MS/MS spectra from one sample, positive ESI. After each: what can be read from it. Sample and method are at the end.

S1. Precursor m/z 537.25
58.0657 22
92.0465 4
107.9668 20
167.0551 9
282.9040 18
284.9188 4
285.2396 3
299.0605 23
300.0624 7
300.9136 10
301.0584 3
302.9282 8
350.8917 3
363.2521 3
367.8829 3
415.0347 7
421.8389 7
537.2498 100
By mass alone: 58.0657 C3H8N+. No formula scored well. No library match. Elutes at 13.2 min.

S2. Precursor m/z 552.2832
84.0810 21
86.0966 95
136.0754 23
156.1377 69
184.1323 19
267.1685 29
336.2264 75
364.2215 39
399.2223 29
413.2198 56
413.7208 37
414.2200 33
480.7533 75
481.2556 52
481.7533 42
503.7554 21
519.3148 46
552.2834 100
By mass alone: 86.0966 C5H12N+, 84.0810 C5H10N+. Possible markers: 86.0966 (leucine or isoleucine immonium), 84.0810 (lysine or pipecolate immonium). No formula scored well. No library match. Elutes at 13.0 min.

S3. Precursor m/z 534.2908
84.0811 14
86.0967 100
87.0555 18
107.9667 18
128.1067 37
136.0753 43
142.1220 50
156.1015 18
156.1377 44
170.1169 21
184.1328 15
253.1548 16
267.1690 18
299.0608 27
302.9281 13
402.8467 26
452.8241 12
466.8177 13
By mass alone: 87.0555 C3H7N2O+, 86.0967 C5H12N+, 84.0811 C5H10N+. Possible markers: 86.0967 (leucine or isoleucine immonium). No formula scored well. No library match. Elutes at 12.7 min.

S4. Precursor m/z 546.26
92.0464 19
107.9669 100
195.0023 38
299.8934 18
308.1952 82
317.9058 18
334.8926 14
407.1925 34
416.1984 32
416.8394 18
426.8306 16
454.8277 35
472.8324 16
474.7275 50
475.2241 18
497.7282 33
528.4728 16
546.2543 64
No formula scored well. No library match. Elutes at 12.9 min.

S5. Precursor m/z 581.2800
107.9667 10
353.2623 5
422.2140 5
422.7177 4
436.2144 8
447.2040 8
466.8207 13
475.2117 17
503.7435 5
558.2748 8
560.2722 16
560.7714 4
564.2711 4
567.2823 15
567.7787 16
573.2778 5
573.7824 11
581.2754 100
No formula scored well. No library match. Elutes at 13.1 min.

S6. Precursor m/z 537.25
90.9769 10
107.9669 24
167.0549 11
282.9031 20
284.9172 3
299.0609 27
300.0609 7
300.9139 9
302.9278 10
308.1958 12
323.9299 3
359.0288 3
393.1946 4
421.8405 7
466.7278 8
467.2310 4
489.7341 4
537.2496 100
No formula scored well. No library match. Elutes at 13.1 min.

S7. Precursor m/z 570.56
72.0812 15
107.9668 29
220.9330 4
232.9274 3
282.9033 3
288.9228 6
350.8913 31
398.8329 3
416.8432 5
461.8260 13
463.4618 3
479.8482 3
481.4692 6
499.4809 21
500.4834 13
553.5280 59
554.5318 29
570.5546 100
Reads as inorganic or metal-containing ion. Elutes at 13.6 min.

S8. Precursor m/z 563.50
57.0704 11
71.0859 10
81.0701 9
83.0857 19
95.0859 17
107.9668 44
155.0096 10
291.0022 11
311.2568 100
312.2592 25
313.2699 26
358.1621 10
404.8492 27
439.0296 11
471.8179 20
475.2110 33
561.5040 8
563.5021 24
By mass alone: 95.0859 C7H11+, 83.0857 C6H11+, 81.0701 C6H9+, 71.0859 C5H11+, 57.0704 C4H9+. No formula scored well. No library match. Elutes at 13.8 min.

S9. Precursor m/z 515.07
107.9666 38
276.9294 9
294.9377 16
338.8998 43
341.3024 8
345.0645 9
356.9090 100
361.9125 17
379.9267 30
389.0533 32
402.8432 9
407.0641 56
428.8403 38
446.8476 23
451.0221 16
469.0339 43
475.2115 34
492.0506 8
Reads as inorganic or metal-containing ion. This scan alone may not settle the call. Elutes at 13.7 min.

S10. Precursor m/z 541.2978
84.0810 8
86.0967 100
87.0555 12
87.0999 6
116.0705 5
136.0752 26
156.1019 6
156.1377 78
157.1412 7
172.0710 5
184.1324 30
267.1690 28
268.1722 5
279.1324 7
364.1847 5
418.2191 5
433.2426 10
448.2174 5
By mass alone: 116.0705 C5H10NO2+, 87.0555 C3H7N2O+, 86.0967 C5H12N+, 84.0810 C5H10N+. Possible markers: 86.0967 (leucine or isoleucine immonium). No formula scored well. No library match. Elutes at 12.9 min.

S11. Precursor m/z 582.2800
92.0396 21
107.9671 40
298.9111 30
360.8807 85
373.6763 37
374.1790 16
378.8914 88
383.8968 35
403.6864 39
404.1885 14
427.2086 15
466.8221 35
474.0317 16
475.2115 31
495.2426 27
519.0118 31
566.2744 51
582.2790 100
No formula scored well. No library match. Elutes at 13.6 min.

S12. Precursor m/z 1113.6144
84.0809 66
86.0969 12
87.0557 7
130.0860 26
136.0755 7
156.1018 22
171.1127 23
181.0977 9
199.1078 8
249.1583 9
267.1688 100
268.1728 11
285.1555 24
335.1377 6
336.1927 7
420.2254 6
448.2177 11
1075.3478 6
By mass alone: 87.0557 C3H7N2O+, 86.0969 C5H12N+, 84.0809 C5H10N+. Possible markers: 84.0809 (lysine or pipecolate immonium). No formula scored well. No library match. Elutes at 13.0 min.

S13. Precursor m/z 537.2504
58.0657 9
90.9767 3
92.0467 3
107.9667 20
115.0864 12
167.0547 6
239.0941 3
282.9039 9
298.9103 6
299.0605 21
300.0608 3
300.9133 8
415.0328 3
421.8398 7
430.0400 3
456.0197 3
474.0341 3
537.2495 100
By mass alone: 115.0864 C5H11N2O+, 58.0657 C3H8N+. No formula scored well. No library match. Elutes at 13.8 min.

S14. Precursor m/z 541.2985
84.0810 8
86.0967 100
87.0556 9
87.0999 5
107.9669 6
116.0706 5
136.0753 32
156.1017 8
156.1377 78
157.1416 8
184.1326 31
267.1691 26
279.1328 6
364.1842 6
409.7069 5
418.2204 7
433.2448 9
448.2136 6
By mass alone: 116.0706 C5H10NO2+, 87.0556 C3H7N2O+, 86.0967 C5H12N+, 84.0810 C5H10N+. Possible markers: 86.0967 (leucine or isoleucine immonium). No formula scored well. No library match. Elutes at 13.2 min.

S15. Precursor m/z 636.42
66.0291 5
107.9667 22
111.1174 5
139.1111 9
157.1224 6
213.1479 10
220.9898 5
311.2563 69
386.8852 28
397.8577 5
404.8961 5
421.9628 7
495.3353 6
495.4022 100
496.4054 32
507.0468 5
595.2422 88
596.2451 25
By mass alone: 111.1174 C8H15+. No formula scored well. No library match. Elutes at 13.6 min.

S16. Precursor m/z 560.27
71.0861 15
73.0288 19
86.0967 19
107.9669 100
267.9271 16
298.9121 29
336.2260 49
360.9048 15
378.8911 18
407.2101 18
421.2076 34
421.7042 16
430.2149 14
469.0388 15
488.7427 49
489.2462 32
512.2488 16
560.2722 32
By mass alone: 86.0967 C5H12N+, 73.0288 C3H5O2+, 71.0861 C5H11+. Possible markers: 86.0967 (leucine or isoleucine immonium). No formula scored well. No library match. Elutes at 13.4 min.

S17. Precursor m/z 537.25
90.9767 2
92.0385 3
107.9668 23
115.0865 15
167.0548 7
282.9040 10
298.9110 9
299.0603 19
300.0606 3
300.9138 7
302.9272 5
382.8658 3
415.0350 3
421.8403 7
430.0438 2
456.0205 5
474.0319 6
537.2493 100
By mass alone: 115.0865 C5H11N2O+. No formula scored well. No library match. Elutes at 13.7 min.

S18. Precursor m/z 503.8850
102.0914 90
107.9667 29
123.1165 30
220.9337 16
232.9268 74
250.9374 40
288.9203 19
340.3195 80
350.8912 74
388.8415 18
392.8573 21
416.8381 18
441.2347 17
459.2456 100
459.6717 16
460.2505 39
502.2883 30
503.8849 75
By mass alone: 123.1165 C9H15+. No formula scored well. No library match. Elutes at 13.2 min.

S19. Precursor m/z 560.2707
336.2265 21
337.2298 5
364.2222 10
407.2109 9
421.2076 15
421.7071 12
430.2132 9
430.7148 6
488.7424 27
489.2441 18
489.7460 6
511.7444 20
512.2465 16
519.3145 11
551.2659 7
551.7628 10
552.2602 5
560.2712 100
No formula scored well. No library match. Elutes at 13.0 min.

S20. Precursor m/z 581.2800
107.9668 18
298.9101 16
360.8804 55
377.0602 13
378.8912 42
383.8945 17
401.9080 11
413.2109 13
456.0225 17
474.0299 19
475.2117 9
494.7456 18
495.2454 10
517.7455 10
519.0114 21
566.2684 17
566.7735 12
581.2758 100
No formula scored well. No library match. Elutes at 13.4 min.

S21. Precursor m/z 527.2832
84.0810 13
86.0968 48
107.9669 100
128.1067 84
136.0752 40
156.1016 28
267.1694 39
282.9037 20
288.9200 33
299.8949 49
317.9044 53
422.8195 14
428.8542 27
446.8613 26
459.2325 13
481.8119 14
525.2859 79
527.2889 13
By mass alone: 86.0968 C5H12N+, 84.0810 C5H10N+. Possible markers: 86.0968 (leucine or isoleucine immonium). No formula scored well. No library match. Elutes at 12.8 min.

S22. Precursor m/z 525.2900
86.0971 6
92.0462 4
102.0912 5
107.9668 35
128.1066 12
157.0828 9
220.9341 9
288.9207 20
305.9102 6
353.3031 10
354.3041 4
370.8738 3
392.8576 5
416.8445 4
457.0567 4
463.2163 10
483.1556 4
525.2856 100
By mass alone: 86.0971 C5H12N+. Possible markers: 86.0971 (leucine or isoleucine immonium). No formula scored well. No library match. Elutes at 12.8 min.

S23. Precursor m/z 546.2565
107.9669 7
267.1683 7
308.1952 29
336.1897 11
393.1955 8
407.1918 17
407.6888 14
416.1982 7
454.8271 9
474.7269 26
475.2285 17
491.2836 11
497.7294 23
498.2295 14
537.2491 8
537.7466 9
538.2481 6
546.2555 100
No formula scored well. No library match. Elutes at 12.7 min.

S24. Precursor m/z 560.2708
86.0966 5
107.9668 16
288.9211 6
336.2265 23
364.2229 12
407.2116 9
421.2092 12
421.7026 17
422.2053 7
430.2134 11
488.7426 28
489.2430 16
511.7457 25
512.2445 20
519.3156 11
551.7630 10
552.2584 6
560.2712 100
By mass alone: 86.0966 C5H12N+. Possible markers: 86.0966 (leucine or isoleucine immonium). No formula scored well. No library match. Elutes at 13.3 min.

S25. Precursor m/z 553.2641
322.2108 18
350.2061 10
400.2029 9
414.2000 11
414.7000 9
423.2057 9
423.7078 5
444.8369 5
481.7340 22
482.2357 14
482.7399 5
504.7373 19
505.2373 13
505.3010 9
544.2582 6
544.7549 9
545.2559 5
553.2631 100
No formula scored well. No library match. Elutes at 12.7 min.

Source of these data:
Organism: Nostoc punctiforme
Acquired on: Q Exactive
Study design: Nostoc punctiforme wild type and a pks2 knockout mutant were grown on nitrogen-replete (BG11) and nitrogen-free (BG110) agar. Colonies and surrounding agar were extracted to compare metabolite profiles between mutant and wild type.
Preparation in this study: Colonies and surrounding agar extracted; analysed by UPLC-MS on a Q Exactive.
Run details: extract: colony and surrounding agar; strain: ATCC 29133 (PCC 73102); genotype: wild type
Data set: Nostoc punctiforme ATCC 29133
